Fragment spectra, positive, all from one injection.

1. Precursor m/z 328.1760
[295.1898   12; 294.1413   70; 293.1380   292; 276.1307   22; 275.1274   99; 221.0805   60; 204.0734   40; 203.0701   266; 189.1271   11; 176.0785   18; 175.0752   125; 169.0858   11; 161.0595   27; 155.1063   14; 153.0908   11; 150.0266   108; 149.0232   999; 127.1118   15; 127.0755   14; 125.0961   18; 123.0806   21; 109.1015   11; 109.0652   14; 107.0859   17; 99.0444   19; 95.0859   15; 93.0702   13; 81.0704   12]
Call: Ion C16H26NO6+, likely [M+NH4]+ of C16H22O6; structure open. Likely class: Benzene and substituted derivatives. RT = 3.3 min.
Ranked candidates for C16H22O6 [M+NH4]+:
9% bis(2-hydroxy-2-methylpropyl) benzene-1,4-dicarboxylate, CC(C)(O)COC(=O)c1ccc(C(=O)OCC(C)(C)O)cc1
4% bis(3-hydroxybutan-2-yl) benzene-1,4-dicarboxylate, CC(O)C(C)OC(=O)c1ccc(C(=O)OC(C)C(C)O)cc1
3% bis(2-hydroxybutyl) benzene-1,4-dicarboxylate, CCC(O)COC(=O)c1ccc(C(=O)OCC(O)CC)cc1
84% not listed
Peak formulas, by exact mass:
293.1380 = C16H21O5+
275.1274 = C16H19O4+
175.0752 = C11H11O2+
149.0232 = C8H5O3+

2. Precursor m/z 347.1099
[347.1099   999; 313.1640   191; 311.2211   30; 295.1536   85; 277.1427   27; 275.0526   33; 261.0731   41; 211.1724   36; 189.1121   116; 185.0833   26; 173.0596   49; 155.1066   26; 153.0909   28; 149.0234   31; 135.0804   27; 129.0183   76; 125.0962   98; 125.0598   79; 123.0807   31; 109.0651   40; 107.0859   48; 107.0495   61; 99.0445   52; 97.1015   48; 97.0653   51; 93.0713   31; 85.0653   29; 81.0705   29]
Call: Ion C16H20NaO7+, likely [M+Na]+ of C16H20O7; structure open. This ion alone may not settle the call. RT = 3.3 min.
Peak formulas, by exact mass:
347.1099 = precursor
275.0526 = C12H12NaO6+
261.0731 = C12H14NaO5+
189.1121 = C9H17O4+
173.0596 = C11H9O2+
155.1066 = C9H15O2+
153.0909 = C9H13O2+
149.0234 = C8H5O3+
129.0183 = C5H5O4+
125.0598 = C7H9O2+
109.0651 = C7H9O+
107.0859 = C8H11+
107.0495 = C7H7O+
99.0445 = C5H7O2+
97.1015 = C7H13+
97.0653 = C6H9O+
85.0653 = C5H9O+
81.0705 = C6H9+

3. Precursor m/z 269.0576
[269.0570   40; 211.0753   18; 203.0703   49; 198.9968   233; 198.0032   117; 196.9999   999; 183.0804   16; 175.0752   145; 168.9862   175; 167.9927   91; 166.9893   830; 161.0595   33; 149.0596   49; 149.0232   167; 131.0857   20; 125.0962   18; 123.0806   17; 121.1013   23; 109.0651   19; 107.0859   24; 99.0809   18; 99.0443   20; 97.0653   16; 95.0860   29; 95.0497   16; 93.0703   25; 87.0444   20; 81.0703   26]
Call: Tentative formulas, best first: C12H14O5P+ 0.25; C13H14ClO4+ 0.13. RT = 4.0 min

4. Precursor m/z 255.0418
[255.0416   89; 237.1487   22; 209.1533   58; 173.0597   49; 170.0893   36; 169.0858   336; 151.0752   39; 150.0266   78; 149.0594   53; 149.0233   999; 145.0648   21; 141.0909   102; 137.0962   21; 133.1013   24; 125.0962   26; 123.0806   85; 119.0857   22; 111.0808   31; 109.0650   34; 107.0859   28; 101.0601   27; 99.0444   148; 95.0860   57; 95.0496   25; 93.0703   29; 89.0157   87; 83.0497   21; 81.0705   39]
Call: By mass alone: 99.0444 C5H7O2+, 95.0860 C7H11+. RT = 3.1 min

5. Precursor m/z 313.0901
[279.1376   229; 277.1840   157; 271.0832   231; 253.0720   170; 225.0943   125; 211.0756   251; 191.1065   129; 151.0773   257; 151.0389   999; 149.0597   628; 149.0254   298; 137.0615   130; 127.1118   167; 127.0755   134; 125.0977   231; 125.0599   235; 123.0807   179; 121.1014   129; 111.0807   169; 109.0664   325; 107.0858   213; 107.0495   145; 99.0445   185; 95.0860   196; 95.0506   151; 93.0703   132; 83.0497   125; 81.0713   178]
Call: By mass alone: 127.1118 C8H15O+, 127.0755 C7H11O2+, 125.0599 C7H9O2+, 111.0807 C7H11O+, 107.0858 C8H11+, 107.0495 C7H7O+, 99.0445 C5H7O2+, 95.0860 C7H11+, 93.0703 C7H9+, 83.0497 C5H7O+. RT = 3.1 min

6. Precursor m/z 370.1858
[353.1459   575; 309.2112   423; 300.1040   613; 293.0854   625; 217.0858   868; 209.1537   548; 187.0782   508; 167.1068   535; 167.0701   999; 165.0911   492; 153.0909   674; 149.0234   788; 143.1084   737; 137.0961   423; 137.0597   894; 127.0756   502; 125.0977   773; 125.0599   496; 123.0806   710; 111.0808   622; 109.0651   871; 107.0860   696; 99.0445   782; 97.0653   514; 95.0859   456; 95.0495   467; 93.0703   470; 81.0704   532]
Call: Best ion formula, uncertain: C18H28NO7+. RT = 3.3 min.
Peak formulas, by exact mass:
209.1537 = C13H21O2+
167.1068 = C10H15O2+
167.0701 = C9H11O3+
165.0911 = C10H13O2+
153.0909 = C9H13O2+
149.0234 = C8H5O3+
137.0961 = C9H13O+
137.0597 = C8H9O2+
127.0756 = C7H11O2+
125.0599 = C7H9O2+
111.0808 = C7H11O+
109.0651 = C7H9O+
107.0860 = C8H11+
99.0445 = C5H7O2+
97.0653 = C6H9O+
95.0859 = C7H11+
95.0495 = C6H7O+
93.0703 = C7H9+
81.0704 = C6H9+

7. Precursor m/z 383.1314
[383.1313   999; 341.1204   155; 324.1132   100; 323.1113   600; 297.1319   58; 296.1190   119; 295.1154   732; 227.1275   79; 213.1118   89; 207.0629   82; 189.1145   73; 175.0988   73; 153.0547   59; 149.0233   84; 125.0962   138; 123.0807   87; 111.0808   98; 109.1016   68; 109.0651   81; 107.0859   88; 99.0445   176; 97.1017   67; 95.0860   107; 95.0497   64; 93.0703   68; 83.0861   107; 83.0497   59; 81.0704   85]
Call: Best ion formula, uncertain: C16H24NaO9+. RT = 3.8 min.
Peak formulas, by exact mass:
383.1313 = precursor
341.1204 = C14H22NaO8+
323.1113 = C14H20NaO7+
297.1319 = C13H22NaO6+
295.1154 = C13H20NaO6+
227.1275 = C12H19O4+
213.1118 = C11H17O4+
207.0629 = C9H12NaO4+
153.0547 = C8H9O3+
149.0233 = C8H5O3+
111.0808 = C7H11O+
109.1016 = C8H13+
109.0651 = C7H9O+
107.0859 = C8H11+
99.0445 = C5H7O2+
97.1017 = C7H13+
95.0860 = C7H11+
95.0497 = C6H7O+
93.0703 = C7H9+
83.0861 = C6H11+
83.0497 = C5H7O+
81.0704 = C6H9+

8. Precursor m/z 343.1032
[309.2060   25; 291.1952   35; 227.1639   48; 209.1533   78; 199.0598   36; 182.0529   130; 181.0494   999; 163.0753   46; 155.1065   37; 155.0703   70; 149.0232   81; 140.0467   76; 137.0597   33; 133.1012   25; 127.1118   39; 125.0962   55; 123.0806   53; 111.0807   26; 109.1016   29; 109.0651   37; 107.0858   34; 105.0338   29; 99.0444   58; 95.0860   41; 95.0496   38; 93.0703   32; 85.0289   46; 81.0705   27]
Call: Ion C15H19O9+, likely [M+H-H2O]+ of C15H20O10; structure open. This scan alone may not settle the call. RT = 3.4 min.
Ranked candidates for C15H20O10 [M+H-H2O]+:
41% COc1cc(C(=O)OCC2OC(O)C(O)C(O)C2O)cc(OC)c1O
7% Benzoic acid + 1O, 2MeO, O-Hex, COc1cc(C(=O)OC2OC(CO)C(O)C(O)C2O)cc(OC)c1O
3% COc1cc(C(=O)OC2C(O)OC(CO)C(O)C2O)cc(OC)c1O
49% not listed
Peak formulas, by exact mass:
181.0494 = C9H9O4+
163.0753 = C10H11O2+
155.0703 = C8H11O3+
149.0232 = C8H5O3+
99.0444 = C5H7O2+
95.0860 = C7H11+
85.0289 = C4H5O2+

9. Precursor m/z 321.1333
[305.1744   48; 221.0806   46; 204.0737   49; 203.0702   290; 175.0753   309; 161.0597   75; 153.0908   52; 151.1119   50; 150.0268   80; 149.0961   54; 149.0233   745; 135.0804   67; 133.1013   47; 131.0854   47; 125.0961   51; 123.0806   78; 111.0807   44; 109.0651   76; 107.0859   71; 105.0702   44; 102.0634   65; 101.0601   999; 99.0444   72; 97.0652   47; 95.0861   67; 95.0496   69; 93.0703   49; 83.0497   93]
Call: Ion C17H21O6+, likely [M+H]+ of C17H20O6; structure open. RT = 3.5 min.
Peak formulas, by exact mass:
221.0806 = C12H13O4+
203.0702 = C12H11O3+
175.0753 = C11H11O2+
161.0597 = C10H9O2+
153.0908 = C9H13O2+
151.1119 = C10H15O+
149.0961 = C10H13O+
149.0233 = C8H5O3+
133.1013 = C10H13+
131.0854 = C10H11+
111.0807 = C7H11O+
109.0651 = C7H9O+
107.0859 = C8H11+
105.0702 = C8H9+
101.0601 = C5H9O2+
99.0444 = C5H7O2+
97.0652 = C6H9O+
95.0861 = C7H11+
95.0496 = C6H7O+
93.0703 = C7H9+
83.0497 = C5H7O+

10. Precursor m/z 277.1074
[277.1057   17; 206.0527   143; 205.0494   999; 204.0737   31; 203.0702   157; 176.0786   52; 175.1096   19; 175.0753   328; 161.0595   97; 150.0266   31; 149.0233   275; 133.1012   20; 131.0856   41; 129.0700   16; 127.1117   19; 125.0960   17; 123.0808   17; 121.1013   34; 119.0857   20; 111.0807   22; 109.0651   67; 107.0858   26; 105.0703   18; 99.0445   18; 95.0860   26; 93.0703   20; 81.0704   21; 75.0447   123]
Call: Ion C15H17O5+, likely [M+H]+ of C15H16O5; structure open. RT = 3.3 min.
Peak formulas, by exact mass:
277.1057 = precursor
205.0494 = C11H9O4+
203.0702 = C12H11O3+
175.0753 = C11H11O2+
161.0595 = C10H9O2+
149.0233 = C8H5O3+
131.0856 = C10H11+
109.0651 = C7H9O+
75.0447 = C3H7O2+

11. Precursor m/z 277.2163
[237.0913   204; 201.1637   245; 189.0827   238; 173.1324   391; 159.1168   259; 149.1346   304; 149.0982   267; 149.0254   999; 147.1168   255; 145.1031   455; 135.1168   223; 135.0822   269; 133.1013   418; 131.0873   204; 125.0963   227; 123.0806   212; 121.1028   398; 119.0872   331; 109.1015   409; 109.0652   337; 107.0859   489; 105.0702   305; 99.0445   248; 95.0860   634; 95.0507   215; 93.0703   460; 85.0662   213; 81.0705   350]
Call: Composition C18H29O2+; not identified further. RT = 3.6 min.
Peak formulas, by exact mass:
201.1637 = C15H21+
173.1324 = C13H17+
159.1168 = C12H15+
147.1168 = C11H15+
135.1168 = C10H15+
133.1013 = C10H13+
109.1015 = C8H13+
109.0652 = C7H9O+
107.0859 = C8H11+
105.0702 = C8H9+
99.0445 = C5H7O2+
95.0860 = C7H11+
93.0703 = C7H9+
81.0705 = C6H9+

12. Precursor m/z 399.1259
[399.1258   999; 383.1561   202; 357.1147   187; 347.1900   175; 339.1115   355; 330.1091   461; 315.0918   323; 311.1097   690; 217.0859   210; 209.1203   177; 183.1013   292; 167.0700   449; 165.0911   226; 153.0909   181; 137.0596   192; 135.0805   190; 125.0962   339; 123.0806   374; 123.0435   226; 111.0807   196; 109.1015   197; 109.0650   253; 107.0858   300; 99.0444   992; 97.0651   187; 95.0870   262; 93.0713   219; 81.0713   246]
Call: Precursor loses C2H2O to 357.1147. By mass alone: 111.0807 C7H11O+, 109.1015 C8H13+, 109.0650 C7H9O+, 107.0858 C8H11+, 99.0444 C5H7O2+, 97.0651 C6H9O+. RT = 3.6 min

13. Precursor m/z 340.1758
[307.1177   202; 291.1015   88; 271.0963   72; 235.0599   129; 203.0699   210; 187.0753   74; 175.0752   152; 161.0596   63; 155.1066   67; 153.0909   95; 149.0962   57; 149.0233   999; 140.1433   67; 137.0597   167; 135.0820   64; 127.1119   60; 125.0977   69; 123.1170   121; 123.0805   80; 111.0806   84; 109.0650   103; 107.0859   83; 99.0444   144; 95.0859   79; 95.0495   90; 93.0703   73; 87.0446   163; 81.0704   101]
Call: Best ion formula, uncertain: C17H26NO6+. RT = 3.3 min.
Ranked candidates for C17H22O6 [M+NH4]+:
15% 2-(7-carboxy-4-methylheptoxy)carbonylbenzoic acid, CC(CCCOC(=O)c1ccccc1C(=O)O)CCCC(=O)O
4% mono(6-carboxy-2-methylheptyl) phthalate, CC(CCCC(C)C(=O)O)COC(=O)c1ccccc1C(=O)O
81% not listed
Peak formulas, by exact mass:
187.0753 = C12H11O2+
175.0752 = C11H11O2+
161.0596 = C10H9O2+
155.1066 = C9H15O2+
153.0909 = C9H13O2+
149.0962 = C10H13O+
149.0233 = C8H5O3+
137.0597 = C8H9O2+
127.1119 = C8H15O+
123.1170 = C9H15+
111.0806 = C7H11O+
109.0650 = C7H9O+
107.0859 = C8H11+
99.0444 = C5H7O2+
95.0859 = C7H11+
95.0495 = C6H7O+
93.0703 = C7H9+
87.0446 = C4H7O2+
81.0704 = C6H9+

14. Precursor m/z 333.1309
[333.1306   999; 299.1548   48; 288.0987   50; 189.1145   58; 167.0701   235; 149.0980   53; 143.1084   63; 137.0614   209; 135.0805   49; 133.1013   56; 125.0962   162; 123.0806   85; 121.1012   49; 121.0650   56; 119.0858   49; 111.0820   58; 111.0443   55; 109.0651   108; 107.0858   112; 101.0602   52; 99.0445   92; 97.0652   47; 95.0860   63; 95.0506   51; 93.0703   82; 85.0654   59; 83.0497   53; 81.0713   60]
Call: Best ion formula, uncertain: C16H22NaO6+. RT = 3.3 min.
Peak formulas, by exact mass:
333.1306 = precursor
167.0701 = C9H11O3+
133.1013 = C10H13+
121.0650 = C8H9O+
119.0858 = C9H11+
111.0443 = C6H7O2+
109.0651 = C7H9O+
107.0858 = C8H11+
101.0602 = C5H9O2+
99.0445 = C5H7O2+
97.0652 = C6H9O+
95.0860 = C7H11+
93.0703 = C7H9+
85.0654 = C5H9O+
83.0497 = C5H7O+

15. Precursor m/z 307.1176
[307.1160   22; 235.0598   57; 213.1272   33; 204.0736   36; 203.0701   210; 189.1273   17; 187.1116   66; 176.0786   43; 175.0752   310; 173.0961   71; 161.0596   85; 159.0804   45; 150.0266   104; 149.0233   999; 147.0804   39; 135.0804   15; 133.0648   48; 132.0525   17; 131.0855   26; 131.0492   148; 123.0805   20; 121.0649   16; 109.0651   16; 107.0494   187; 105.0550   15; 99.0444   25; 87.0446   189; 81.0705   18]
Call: Ion C16H19O6+, likely [M+H]+ of C16H18O6; structure open. RT = 3.3 min.
Peak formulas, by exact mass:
307.1160 = precursor
235.0598 = C12H11O5+
203.0701 = C12H11O3+
187.1116 = C13H15O+
175.0752 = C11H11O2+
173.0961 = C12H13O+
161.0596 = C10H9O2+
159.0804 = C11H11O+
149.0233 = C8H5O3+
133.0648 = C9H9O+
131.0492 = C9H7O+
107.0494 = C7H7O+
87.0446 = C4H7O2+

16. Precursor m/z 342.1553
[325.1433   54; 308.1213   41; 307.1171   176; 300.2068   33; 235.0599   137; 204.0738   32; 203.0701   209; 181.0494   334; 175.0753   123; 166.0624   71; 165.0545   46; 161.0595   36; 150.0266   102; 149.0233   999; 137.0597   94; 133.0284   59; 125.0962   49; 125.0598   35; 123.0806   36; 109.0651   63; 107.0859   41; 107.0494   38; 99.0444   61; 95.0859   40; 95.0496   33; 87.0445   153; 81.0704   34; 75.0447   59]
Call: Ion C16H24NO7+, likely [M+NH4]+ of C16H20O7; structure open. This scan alone may not settle the call. RT = 3.3 min.
Peak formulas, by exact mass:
307.1171 = C16H19O6+
181.0494 = C9H9O4+
175.0753 = C11H11O2+
165.0545 = C9H9O3+
149.0233 = C8H5O3+
137.0597 = C8H9O2+
133.0284 = C8H5O2+
109.0651 = C7H9O+
107.0859 = C8H11+
99.0444 = C5H7O2+
87.0445 = C4H7O2+
75.0447 = C3H7O2+

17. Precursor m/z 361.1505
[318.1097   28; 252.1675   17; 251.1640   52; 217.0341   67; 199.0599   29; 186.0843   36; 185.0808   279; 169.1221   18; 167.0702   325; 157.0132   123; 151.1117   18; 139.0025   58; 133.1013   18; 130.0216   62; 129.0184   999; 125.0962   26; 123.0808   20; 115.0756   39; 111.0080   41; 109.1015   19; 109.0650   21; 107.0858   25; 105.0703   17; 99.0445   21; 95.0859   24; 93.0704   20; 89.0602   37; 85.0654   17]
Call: Best ion formula, uncertain: C16H25O9+. This ion alone may not settle the call. RT = 3.8 min.
Peak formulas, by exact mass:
217.0341 = C8H9O7+
185.0808 = C9H13O4+
167.0702 = C9H11O3+
157.0132 = C6H5O5+
129.0184 = C5H5O4+
111.0080 = C5H3O3+

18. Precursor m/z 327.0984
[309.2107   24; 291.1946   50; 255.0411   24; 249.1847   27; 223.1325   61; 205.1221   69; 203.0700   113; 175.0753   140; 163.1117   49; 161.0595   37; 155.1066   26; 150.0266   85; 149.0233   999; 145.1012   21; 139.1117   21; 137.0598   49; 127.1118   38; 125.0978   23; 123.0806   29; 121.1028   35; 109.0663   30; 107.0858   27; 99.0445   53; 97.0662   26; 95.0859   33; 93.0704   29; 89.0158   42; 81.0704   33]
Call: By mass alone: 99.0445 C5H7O2+. Tentative formulas, best first: C15H20O6P+ 0.12. RT = 3.7 min

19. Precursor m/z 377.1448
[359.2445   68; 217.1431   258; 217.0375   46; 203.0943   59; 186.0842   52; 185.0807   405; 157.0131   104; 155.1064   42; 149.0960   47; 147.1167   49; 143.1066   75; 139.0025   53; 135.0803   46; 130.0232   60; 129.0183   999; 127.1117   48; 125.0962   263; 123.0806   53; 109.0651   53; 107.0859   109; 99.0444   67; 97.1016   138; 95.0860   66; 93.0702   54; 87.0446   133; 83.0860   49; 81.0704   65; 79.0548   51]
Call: Tentative formulas, best first: C16H25O10+ 0.76; C17H21N4O6+ 0.24. The first would be C16H24O10 as [M+H]+. If C16H25O10+: assigned ions: 217.1431 C11H21O4+, 185.0807 C9H13O4+, 157.0131 C6H5O5+, 155.1064 C9H15O2+, 149.0960 C10H13O+, 147.1167 C11H15+, 143.1066 C8H15O2+, 129.0183 C5H5O4+, 127.1117 C8H15O+, 109.0651 C7H9O+, 107.0859 C8H11+, 99.0444 C5H7O2+, 97.1016 C7H13+, 95.0860 C7H11+, 93.0702 C7H9+, 87.0446 C4H7O2+, 83.0860 C6H11+, 81.0704 C6H9+, 79.0548 C6H7+. RT = 3.6 min

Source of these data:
Organism listed for the study: Bike
MS platform: Q Exactive
Study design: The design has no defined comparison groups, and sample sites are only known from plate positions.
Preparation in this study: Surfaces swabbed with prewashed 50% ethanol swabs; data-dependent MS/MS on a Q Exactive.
Extract: 50% ethanol swab
Material: swab of bike, helmet or lock surface
Setting: bike and helmet surfaces
Title: Wide MS Course Human Habitat Group 1
